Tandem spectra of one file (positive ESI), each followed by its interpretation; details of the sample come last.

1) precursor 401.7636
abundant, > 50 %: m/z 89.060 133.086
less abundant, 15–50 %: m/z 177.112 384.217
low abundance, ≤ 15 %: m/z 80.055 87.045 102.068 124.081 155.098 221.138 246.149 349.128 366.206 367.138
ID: By mass alone: 133.086 C6H13O3+, 89.060 C4H9O2+, 87.045 C4H7O2+. Retention 5.1 min.

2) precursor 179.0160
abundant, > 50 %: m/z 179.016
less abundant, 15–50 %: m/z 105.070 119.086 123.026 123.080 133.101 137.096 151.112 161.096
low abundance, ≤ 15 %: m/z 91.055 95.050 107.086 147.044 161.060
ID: By mass alone: 91.055 C7H7+. Retention 5.2 min.

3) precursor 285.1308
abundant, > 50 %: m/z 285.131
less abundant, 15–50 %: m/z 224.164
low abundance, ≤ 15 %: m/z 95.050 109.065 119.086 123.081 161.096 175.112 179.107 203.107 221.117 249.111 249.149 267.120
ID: Ion formula C12H22NaO6+; adduct and structure open. Another ion of the same compound would help confirm this. Estimated probability 0.97. Retention 5.0 min.
Peaks:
- 95.050: C6H7O+ (C6H15NaO5 lost)
- 109.065: C7H9O+ (C5H13NaO5 lost)
- 119.086: C9H11+ (C3H11NaO6 lost)
- 123.081: C8H11O+ (C4H11NaO5 lost)
- 161.096: C11H13O+ (CH9NaO5 lost)
- 179.107: C11H15O2+ (CH7NaO4 lost)
- 267.120: C12H20NaO5+ (H2O lost)
- 285.131: C12H22NaO6+ precursor

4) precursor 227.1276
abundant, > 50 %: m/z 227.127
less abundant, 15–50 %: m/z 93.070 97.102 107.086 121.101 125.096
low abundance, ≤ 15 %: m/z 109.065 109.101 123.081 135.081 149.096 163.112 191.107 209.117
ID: Likely formula C12H18O4 ([M+H]+, ion C12H19O4+). Estimated probability 0.80. Retention 4.9 min.
Peaks:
- 93.070: C7H9+ (C5H10O4 lost)
- 97.102: C7H13+ (C5H6O4 lost)
- 107.086: C8H11+ (C4H8O4 lost)
- 109.065: C7H9O+ (C5H10O3 lost)
- 109.101: C8H13+ (C4H6O4 lost)
- 121.101: C9H13+ (C3H6O4 lost)
- 123.081: C8H11O+ (C4H8O3 lost)
- 125.096: C8H13O+ (C4H6O3 lost)
- 135.081: C9H11O+ (C3H8O3 lost)
- 149.096: C10H13O+ (C2H6O3 lost)
- 163.112: C11H15O+ (CH2O2 + H2O lost)
- 191.107: C12H15O2+ (2 H2O lost)
- 209.117: C12H17O3+ (H2O lost)
- 227.127: C12H19O4+ precursor
Candidates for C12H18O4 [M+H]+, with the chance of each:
- C#CCOC(=O)CCCCCCCC(=O)O (in silico) (0.07)
- [(2E,6E)-8-acetyloxyocta-2,6-dienyl] acetate, CC(=O)OCC=CCCC=CCOC(C)=O (0.04)
- none of these (0.89)

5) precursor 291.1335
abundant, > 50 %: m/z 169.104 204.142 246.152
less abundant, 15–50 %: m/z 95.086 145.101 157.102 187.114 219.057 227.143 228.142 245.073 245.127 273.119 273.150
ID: Mass differences fit CH2O2 to 245.127. By mass alone: 157.102 C12H13+, 145.101 C11H13+, 95.086 C7H11+. Retention 5.2 min.

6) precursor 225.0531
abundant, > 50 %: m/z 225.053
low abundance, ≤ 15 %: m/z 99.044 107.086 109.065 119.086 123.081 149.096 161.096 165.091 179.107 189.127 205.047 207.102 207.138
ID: Mass differences fit HF to 205.047. By mass alone: 99.044 C5H7O2+. Retention 5.0 min.

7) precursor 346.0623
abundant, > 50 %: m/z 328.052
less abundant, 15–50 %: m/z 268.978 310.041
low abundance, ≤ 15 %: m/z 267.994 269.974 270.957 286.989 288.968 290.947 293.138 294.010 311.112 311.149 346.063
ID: Mass differences fit H2O to 328.052, 2 H2O to 310.041. Retention 4.9 min.

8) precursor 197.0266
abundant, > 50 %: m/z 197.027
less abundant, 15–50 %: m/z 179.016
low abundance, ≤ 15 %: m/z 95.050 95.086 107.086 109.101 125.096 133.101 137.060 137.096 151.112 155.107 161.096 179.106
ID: Mass differences fit H2O to 179.016. By mass alone: 95.050 C6H7O+. Retention 5.2 min.

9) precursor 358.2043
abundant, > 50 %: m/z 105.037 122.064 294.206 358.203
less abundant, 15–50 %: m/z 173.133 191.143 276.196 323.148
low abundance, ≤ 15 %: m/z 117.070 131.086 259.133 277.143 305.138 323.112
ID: Formula candidates: C18H32NO4S+ 0.76. If right, neutral C18H31NO4S, [M+H]+. Under C18H32NO4S+: fragment formulas: 294.206 C17H28NO3+, 276.196 C17H26NO2+, 191.143 C13H19O+, 173.133 C13H17+, 131.086 C10H11+, 122.064 C4H12NOS+, 117.070 C9H9+, 105.037 C4H9OS+. Retention 5.1 min.

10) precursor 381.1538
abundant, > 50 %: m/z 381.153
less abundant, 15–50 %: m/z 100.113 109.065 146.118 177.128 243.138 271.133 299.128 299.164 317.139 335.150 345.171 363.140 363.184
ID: Likely formula C19H24O8 ([M+H]+, ion C19H25O8+). Estimated probability 0.95. Retention 5.2 min.
Peaks:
- 109.065: C7H9O+
- 177.128: C12H17O+
- 243.138: C16H19O2+ (C3H6O6 lost)
- 271.133: C17H19O3+ (C2H6O5 lost)
- 299.128: C18H19O4+ (CH6O4 lost)
- 317.139: C18H21O5+ (CH2O2 + H2O lost)
- 335.150: C18H23O6+ (CH2O2 lost)
- 381.153: C19H25O8+ precursor

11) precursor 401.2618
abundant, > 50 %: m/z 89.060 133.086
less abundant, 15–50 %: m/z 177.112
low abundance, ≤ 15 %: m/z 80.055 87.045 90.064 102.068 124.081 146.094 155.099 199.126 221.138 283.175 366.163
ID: By mass alone: 133.086 C6H13O3+, 89.060 C4H9O2+, 87.045 C4H7O2+. Retention 5.1 min.

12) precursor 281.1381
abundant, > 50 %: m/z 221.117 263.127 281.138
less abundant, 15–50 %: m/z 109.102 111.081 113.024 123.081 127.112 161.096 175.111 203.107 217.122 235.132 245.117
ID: Likely formula C15H20O5 ([M+H]+, ion C15H21O5+). Estimated probability 0.85. Retention 5.2 min.
Peaks:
- 109.102: C8H13+ (C7H8O5 lost)
- 111.081: C7H11O+ (C8H10O4 lost)
- 113.024: C5H5O3+ (C10H16O2 lost)
- 123.081: C8H11O+ (C7H10O4 lost)
- 127.112: C8H15O+ (C7H6O4 lost)
- 161.096: C11H13O+ (C4H8O4 lost)
- 175.111: C12H15O+ (C3H6O4 lost)
- 203.107: C13H15O2+ (C2H6O3 lost)
- 217.122: C14H17O2+ (CH2O2 + H2O lost)
- 221.117: C13H17O3+ (C2H4O2 lost)
- 235.132: C14H19O3+ (CH2O2 lost)
- 245.117: C15H17O3+ (2 H2O lost)
- 263.127: C15H19O4+ (H2O lost)
- 281.138: C15H21O5+ precursor

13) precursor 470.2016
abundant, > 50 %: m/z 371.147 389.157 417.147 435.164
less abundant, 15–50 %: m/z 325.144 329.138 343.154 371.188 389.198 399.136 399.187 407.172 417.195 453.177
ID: Likely formula C22H28O10 ([M+NH4]+, ion C22H32NO10+). Estimated probability 0.94. Retention 5.2 min.
Peaks:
- 325.144: C20H21O4+ (C2H11NO6 lost)
- 329.138: C19H21O5+ (C3H11NO5 lost)
- 343.154: C20H23O5+ (C2H9NO5 lost)
- 453.177: C22H29O10+ (NH3 lost)

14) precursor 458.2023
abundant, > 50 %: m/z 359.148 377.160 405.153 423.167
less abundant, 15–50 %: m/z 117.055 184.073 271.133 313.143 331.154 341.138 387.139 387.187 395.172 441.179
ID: Mass differences fit H2O + NH3 to 423.167. By mass alone: 117.055 C5H9O3+. Retention 5.1 min.

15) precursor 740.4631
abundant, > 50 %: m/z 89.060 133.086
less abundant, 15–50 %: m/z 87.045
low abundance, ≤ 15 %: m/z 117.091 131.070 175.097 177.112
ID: [M+NH4]+ of C32H66O17, probably HO-PEG16-OH, OCCOCCOCCOCCOCCOCCOCCOCCOCCOCCOCCOCCOCCOCCOCCOCCO. Estimated probability 0.84. Retention 5.0 min.
Peaks:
- 87.045: C4H7O2+
- 89.060: C4H9O2+ (*CCOCCO)
- 131.070: C6H11O3+
- 133.086: C6H13O3+ (*CCOCCOCCO)
- 177.112: C8H17O4+ (*CCOCCOCCOCCO)
Candidates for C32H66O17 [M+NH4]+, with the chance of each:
- HO-PEG16-OH, OCCOCCOCCOCCOCCOCCOCCOCCOCCOCCOCCOCCOCCOCCOCCOCCO (0.84)
- none of these (0.16)

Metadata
Source given for the study: environmental samples
Acquired on: Q Exactive
Extract: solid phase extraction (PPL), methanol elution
Depth (m): 12.1
Method: C18 reverse phase, Q Exactive
Material: seawater dissolved organic matter
Setting: nearshore
Study: DOM samples from Aruba 2019
Keywords: dissolved organic matter
